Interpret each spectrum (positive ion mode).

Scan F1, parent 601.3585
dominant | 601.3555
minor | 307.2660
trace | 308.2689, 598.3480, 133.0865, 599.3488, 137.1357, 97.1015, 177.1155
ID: Low-mass fragments fit 133.0865 C6H13O3+, 97.1015 C7H13+. Commonly read as 133.0865 (polyethylene glycol unit), though other structures fit. No confident formula. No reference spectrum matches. RT = 500 s

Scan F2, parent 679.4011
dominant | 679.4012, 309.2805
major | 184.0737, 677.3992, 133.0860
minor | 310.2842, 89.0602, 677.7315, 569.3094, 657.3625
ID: Low-mass fragments fit 133.0860 C6H13O3+, 89.0602 C4H9O2+. Commonly read as 133.0860 (polyethylene glycol unit), though other structures fit. No confident formula. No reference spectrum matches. RT = 486 s

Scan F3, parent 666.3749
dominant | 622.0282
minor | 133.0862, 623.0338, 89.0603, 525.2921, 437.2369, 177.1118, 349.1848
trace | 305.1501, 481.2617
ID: Low-mass fragments fit 133.0862 C6H13O3+, 89.0603 C4H9O2+. Commonly read as 133.0862 (polyethylene glycol unit), though other structures fit. No confident formula. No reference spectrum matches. RT = 267 s

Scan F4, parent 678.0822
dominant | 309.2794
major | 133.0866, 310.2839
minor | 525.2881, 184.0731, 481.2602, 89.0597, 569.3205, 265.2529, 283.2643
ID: Low-mass fragments fit 89.0597 C4H9O2+. No confident formula. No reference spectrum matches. RT = 484 s

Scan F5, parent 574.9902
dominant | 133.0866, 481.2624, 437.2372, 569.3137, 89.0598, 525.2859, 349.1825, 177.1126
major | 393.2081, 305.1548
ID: Low-mass fragments fit 133.0866 C6H13O3+, 89.0598 C4H9O2+. Commonly read as 133.0866 (polyethylene glycol unit), 89.0598 (polyethylene glycol unit), though other structures fit. No confident formula. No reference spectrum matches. RT = 280 s

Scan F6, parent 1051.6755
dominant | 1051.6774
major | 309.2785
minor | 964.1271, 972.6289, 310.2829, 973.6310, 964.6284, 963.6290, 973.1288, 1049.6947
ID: Neutral losses: C6H6 to 973.6310. No confident formula. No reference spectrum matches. RT = 686 s

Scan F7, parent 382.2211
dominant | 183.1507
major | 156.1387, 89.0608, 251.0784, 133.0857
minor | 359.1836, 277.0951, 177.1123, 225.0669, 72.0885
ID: Low-mass fragments fit 156.1387 C9H18NO+, 133.0857 C6H13O3+. Commonly read as 133.0857 (polyethylene glycol unit), though other structures fit. No confident formula. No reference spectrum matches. RT = 247 s

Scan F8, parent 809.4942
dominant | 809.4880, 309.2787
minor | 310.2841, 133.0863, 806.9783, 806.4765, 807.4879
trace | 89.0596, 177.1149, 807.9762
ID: Low-mass fragments fit 133.0863 C6H13O3+, 89.0596 C4H9O2+. Commonly read as 133.0863 (polyethylene glycol unit), though other structures fit. No confident formula. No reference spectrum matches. RT = 494 s

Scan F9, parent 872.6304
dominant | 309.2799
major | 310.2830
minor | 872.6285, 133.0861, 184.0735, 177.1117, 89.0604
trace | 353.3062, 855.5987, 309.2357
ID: Likely formula C44H86O15 ([M+NH4]+, ion C44H90NO15+). Estimated probability 0.81. RT = 535 s.
Peak assignments: 89.0604: C4H9O2+ | 133.0861: C6H13O3+ | 177.1117: C8H17O4+ | 184.0735: C9H12O4+• | 309.2799: C20H37O2+ | 353.3062: C22H41O3+ | 872.6285: C44H90NO15+ (precursor)
Structure candidates for C44H86O15 [M+NH4]+, most likely first: 0.20 CCCCCCCCC=CCCCCCCCC(=O)OCCOCCOCCOCCOCCOCCOCCOCCOCCOCCOCCOCCOCCO (in silico) | 0.80 other

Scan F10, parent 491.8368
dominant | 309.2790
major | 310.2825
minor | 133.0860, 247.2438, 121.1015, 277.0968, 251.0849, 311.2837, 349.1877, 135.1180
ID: Low-mass fragments fit 133.0860 C6H13O3+, 121.1015 C9H13+. No confident formula. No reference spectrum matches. RT = 531 s

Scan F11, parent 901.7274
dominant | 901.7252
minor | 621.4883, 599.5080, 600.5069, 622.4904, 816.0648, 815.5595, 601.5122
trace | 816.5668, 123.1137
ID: Ion formula probably C57H98NaO6+. Another ion of the same compound would help confirm this. RT = 621 s

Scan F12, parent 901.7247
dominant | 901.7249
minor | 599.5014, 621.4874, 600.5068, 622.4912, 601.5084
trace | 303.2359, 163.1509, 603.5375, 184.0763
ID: Ion formula probably C57H98NaO6+. RT = 601 s

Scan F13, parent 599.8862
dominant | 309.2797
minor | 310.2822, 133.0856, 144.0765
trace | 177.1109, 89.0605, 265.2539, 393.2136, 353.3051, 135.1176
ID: Low-mass fragments fit 144.0765 C5H10N3O2+, 133.0856 C6H13O3+. No confident formula. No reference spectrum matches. RT = 524 s

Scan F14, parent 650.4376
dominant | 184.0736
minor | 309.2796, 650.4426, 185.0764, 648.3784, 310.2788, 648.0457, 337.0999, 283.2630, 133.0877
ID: Ion formula probably C33H65NO9P+. A better scan would help confirm this. Estimated probability 0.79. RT = 483 s.
Peak assignments: 184.0736: C5H15NO4P+ | 283.2630: C18H35O2+ | 309.2796: C20H37O2+ | 650.4426: C33H65NO9P+ (precursor)

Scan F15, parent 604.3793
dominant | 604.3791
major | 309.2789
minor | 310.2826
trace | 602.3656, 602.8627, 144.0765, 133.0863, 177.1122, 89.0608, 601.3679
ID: Low-mass fragments fit 144.0765 C5H10N3O2+, 133.0863 C6H13O3+. No confident formula. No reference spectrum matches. RT = 525 s

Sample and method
Source given for the study: food metagenome
Instrument: maXis
Material: Cheesecake
Method: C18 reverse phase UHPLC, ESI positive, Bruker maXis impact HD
Setting: solid material, frozen
Extract: ethanol-water (19:1)
Dataset: GFOP - Food - Beverage - Data set 1
